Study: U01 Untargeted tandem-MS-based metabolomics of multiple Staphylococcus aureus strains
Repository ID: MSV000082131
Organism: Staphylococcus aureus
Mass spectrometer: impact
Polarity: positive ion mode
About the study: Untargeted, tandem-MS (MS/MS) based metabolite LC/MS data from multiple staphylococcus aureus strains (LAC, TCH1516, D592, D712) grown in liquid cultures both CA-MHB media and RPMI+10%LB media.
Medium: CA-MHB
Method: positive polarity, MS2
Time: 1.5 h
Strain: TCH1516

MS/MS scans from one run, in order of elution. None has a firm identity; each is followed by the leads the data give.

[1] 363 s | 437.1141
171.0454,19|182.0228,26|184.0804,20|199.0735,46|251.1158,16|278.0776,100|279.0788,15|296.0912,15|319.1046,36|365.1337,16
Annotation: Tentatively nafcillin, CCOc1ccc2ccccc2c1C(O)=NC1C(=O)N2C1SC(C)(C)C2C(=O)O (C21H22N2O5S, [M+Na]+).
Ranked candidates for C21H22N2O5S [M+Na]+: nafcillin, CCOc1ccc2ccccc2c1C(O)=NC1C(=O)N2C1SC(C)(C)C2C(=O)O: 0.61; CCOc1ccc2ccccc2c1NC(=O)C1C(=O)N2C1SC(C)(C)C2C(=O)O: 0.20; none of these: 0.19

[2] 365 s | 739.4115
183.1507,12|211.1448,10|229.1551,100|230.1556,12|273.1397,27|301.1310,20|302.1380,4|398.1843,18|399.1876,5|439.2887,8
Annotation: Likely formula C37H54N8O8 ([M+H]+, ion C37H55N8O8+).

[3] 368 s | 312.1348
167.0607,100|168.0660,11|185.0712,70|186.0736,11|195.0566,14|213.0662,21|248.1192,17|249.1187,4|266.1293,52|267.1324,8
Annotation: Precursor loses CH2O2 to 266.1293, CH2O2 + H2O to 248.1192. Tentatively CC(C)C(NC(=O)c1cc2c(cn1)[nH]c1ccccc12)C(=O)O (C17H17N3O3, [M+H]+).
Ranked candidates for C17H17N3O3 [M+H]+: CC(C)C(NC(=O)c1cc2c(cn1)[nH]c1ccccc12)C(=O)O: 0.58; CC(C)C(NC(=O)c1nccc2c1[nH]c1ccccc12)C(=O)O (in silico): 0.05; none of these: 0.37

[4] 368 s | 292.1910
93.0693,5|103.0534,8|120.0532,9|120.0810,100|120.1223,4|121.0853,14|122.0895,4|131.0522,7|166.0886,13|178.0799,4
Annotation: Best ion formula, uncertain: C17H26NO3+. This spectrum alone may not be enough to confirm it.
Ranked candidates for C17H25NO3 [M+H]+: Phe-C8:0, CCCCCCCC(=O)NC(Cc1ccccc1)C(=O)O: 0.10; none of these: 0.90

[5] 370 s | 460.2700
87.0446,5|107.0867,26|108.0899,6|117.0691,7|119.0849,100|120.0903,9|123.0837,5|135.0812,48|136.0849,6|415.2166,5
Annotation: The ion is C26H38NO6+. This scan alone may not settle the call.

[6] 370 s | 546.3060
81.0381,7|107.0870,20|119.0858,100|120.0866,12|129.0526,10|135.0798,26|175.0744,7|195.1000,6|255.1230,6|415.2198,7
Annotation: Low-mass fragments fit 119.0858 C9H11+.

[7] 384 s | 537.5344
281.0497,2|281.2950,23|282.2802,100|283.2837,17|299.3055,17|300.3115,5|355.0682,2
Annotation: [M+H]+ of C34H68N2O2; a weak lead is N-[2-(hexadecanoylamino)ethyl]hexadecanamide, CCCCCCCCCCCCCCCC(=O)NCCNC(=O)CCCCCCCCCCCCCCC or something close to it.
Ranked candidates for C34H68N2O2 [M+H]+: N-[2-(hexadecanoylamino)ethyl]hexadecanamide, CCCCCCCCCCCCCCCC(=O)NCCNC(=O)CCCCCCCCCCCCCCC: 0.68; none of these: 0.32

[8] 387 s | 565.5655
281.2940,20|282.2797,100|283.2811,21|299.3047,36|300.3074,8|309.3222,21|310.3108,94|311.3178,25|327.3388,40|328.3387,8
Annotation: Likely N-[2-(hexadecanoylamino)ethyl]octadecanamide, CCCCCCCCCCCCCCCCCC(=O)NCCNC(=O)CCCCCCCCCCCCCCC or a close isomer (C36H72N2O2, [M+H]+).
Ranked candidates for C36H72N2O2 [M+H]+: N-[2-(hexadecanoylamino)ethyl]octadecanamide, CCCCCCCCCCCCCCCCCC(=O)NCCNC(=O)CCCCCCCCCCCCCCC: 0.72; none of these: 0.28

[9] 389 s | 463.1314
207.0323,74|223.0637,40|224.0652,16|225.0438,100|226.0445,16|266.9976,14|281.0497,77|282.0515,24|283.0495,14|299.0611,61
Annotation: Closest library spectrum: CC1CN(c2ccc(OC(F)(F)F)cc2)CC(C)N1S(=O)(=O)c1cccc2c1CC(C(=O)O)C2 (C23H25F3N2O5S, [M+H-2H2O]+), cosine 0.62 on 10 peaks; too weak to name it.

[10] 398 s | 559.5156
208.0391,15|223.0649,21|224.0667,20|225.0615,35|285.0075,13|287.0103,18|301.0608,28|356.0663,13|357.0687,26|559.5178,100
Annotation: The ion is C34H68N2NaO2+. This ion alone may not settle the call.

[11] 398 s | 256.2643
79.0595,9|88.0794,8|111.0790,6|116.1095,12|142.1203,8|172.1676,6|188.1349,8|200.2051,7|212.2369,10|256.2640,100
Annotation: Best ion formula, uncertain: C16H34NO+. This scan alone may not settle the call.

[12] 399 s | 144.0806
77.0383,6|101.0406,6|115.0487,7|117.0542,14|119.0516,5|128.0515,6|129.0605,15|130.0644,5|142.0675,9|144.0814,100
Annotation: The ion is C10H10N+.

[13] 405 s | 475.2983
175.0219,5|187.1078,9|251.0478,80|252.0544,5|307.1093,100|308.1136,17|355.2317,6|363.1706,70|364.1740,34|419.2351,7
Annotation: Likely formula C28H43O4P ([M+H]+, ion C28H44O4P+).
Ranked candidates for C28H43O4P [M+H]+: bis(2,4-ditert-butylphenyl) hydrogen phosphate, CC(C)(C)c1ccc(OP(=O)(O)Oc2ccc(C(C)(C)C)cc2C(C)(C)C)c(C(C)(C)C)c1: 0.30; bis(2,6-ditert-butylphenyl) hydrogen phosphate, CC(C)(C)c1cccc(C(C)(C)C)c1OP(=O)(O)Oc1c(C(C)(C)C)cccc1C(C)(C)C: 0.07; CC(C)(C)CC(C)(C)c1ccc(OP(=O)(O)Oc2ccc(C(C)(C)CC(C)(C)C)cc2)cc1: 0.04; bis(3,5-ditert-butylphenyl) hydrogen phosphate, CC(C)(C)c1cc(OP(=O)(O)Oc2cc(C(C)(C)C)cc(C(C)(C)C)c2)cc(C(C)(C)C)c1: 0.03; none of these: 0.56

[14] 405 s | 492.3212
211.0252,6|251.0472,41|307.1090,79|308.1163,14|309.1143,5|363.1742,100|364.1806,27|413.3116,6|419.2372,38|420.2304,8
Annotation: The ion is C28H47NO4P+.
